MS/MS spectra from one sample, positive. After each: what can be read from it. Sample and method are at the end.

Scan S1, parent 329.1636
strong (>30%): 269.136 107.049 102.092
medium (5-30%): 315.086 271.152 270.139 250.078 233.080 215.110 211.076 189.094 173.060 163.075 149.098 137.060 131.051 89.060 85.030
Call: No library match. No confident formula. By mass alone: 107.049 C7H7O+, 102.092 C5H12NO+, 89.060 C4H9O2+. Observed at 2.2 min.

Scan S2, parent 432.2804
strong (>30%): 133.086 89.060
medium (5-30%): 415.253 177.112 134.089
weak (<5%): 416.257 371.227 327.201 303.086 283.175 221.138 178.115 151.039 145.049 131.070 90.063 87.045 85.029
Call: [M+NH4]+ of C18H38O10, probably Nonaethylene glycol, OCCOCCOCCOCCOCCOCCOCCOCCOCCO. Class: Organooxygen compounds. Observed at 2.1 min.
Possible structures for C18H38O10 [M+NH4]+ (probability): Nonaethylene glycol, OCCOCCOCCOCCOCCOCCOCCOCCOCCO, p=87%; other, p=13%
Annotated peaks: 87.045: C4H7O2+; 89.060: C4H9O2+ (*CCOCCO); 133.086: C6H13O3+ (*CCOCCOCCO); 177.112: C8H17O4+ (*CCOCCOCCOCCO); 415.253: C18H39O10+ (loss of NH3)

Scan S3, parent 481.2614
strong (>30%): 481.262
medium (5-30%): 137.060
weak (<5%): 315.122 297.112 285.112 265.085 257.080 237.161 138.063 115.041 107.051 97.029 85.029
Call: [M+Na]+ of C20H42O11; best candidate, uncertain: decaethylene glycol, OCCOCCOCCOCCOCCOCCOCCOCCOCCOCCO. Another ion of the same compound would help confirm this. Observed at 2.2 min.
Annotated peaks: 85.029: C4H5O2+; 97.029: C5H5O2+; 137.060: C8H9O2+; 481.262: C20H42NaO11+ precursor

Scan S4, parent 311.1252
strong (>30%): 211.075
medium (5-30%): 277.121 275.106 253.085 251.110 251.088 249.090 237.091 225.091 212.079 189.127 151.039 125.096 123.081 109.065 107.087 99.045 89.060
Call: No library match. No confident formula. By mass alone: 109.065 C7H9O+, 99.045 C5H7O2+, 89.060 C4H9O2+. Observed at 2.2 min.

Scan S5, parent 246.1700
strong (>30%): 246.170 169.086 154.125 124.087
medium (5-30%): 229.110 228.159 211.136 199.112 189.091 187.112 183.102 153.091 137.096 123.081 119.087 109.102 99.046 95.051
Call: Tentative composition C12H24NO4+. Observed at 2.2 min.

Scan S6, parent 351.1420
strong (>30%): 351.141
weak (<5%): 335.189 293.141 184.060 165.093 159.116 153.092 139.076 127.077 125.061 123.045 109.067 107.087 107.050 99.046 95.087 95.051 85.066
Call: Tentative composition C16H24NaO7+. A better scan would help confirm this. Observed at 2.2 min.

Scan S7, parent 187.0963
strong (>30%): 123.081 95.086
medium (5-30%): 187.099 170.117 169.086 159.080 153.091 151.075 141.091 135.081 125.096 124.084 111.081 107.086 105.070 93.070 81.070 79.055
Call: C9H15O4+; most likely C9H14O4 as [M+H]+. No structure assigned. Observed at 2.1 min.
Annotated peaks: 79.055: C6H7+; 81.070: C6H9+; 93.070: C7H9+ (loss of C2H6O4); 95.086: C7H11+ (loss of C2H4O4); 105.070: C8H9+ (loss of CH6O4); 107.086: C8H11+ (loss of CH4O4); 111.081: C7H11O+ (loss of C2H4O3); 141.091: C8H13O2+ (loss of CH2O2); 151.075: C9H11O2+ (loss of 2 H2O); 169.086: C9H13O3+ (loss of H2O); 187.099: C9H15O4+ precursor

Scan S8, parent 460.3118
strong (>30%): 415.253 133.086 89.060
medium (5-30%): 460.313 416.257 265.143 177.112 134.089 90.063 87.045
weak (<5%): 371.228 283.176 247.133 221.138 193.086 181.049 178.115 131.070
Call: [M+NH4]+ of C20H42O10; best candidate, uncertain: PEG-10EO, CCOCCOCCOCCOCCOCCOCCOCCOCCOCCO. Observed at 2.1 min.
Possible structures for C20H42O10 [M+NH4]+ (probability): PEG-10EO, CCOCCOCCOCCOCCOCCOCCOCCOCCOCCO, p=54%; other, p=46%
Annotated peaks: 87.045: C4H7O2+; 89.060: C4H9O2+; 133.086: C6H13O3+; 177.112: C8H17O4+; 221.138: C10H21O5+; 247.133: C15H19O3+; 415.253: C18H39O10+ (loss of C2H7N); 460.313: C20H46NO10+ precursor

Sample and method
Listed for the study as a whole: Homo sapiens, environmental samples
Instrument: Orbitrap (Q-Exactive)
Study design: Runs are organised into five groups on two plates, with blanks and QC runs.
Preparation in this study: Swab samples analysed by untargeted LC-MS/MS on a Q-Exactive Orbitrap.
Material: swab
Repository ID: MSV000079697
